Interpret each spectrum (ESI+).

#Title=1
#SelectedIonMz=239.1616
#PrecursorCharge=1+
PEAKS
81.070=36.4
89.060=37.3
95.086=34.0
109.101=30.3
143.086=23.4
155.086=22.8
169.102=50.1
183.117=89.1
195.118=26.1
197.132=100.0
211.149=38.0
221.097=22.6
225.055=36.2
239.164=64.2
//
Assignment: By mass alone: 89.060 C4H9O2+. Possible markers: 89.060 (polyethylene glycol unit). RT = 19.6 min

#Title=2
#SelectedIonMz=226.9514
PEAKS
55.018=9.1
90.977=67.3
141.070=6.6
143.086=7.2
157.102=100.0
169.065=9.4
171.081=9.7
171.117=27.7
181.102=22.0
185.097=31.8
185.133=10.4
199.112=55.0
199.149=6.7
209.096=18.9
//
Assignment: Reads as salt cluster ion (C3HO4F3Na3+). This scan alone may not settle the call. RT = 19.6 min

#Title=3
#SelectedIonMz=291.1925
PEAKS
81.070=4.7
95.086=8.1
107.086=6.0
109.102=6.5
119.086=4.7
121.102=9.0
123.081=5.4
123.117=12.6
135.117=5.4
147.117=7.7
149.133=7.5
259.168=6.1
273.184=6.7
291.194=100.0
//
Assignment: Tentative composition C16H28NaO3+. Another ion of the same compound would help confirm this. RT = 19.6 min.
Peak assignments: m/z 291.194 C16H28NaO3+ precursor | m/z 273.184 C16H26NaO2+ | m/z 259.168 C15H24NaO2+ | m/z 149.133 C11H17+ | m/z 147.117 C11H15+ | m/z 135.117 C10H15+ | m/z 123.117 C9H15+ | m/z 123.081 C8H11O+ | m/z 121.102 C9H13+ | m/z 119.086 C9H11+ | m/z 109.102 C8H13+ | m/z 107.086 C8H11+ | m/z 95.086 C7H11+ | m/z 81.070 C6H9+

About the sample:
MS platform: Q Exactive HF
Extract: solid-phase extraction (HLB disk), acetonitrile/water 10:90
Setting: river, Luxembourg monitoring
Method: LC-HRMS Q Exactive HF, positive mode
Material: river surface water
Project: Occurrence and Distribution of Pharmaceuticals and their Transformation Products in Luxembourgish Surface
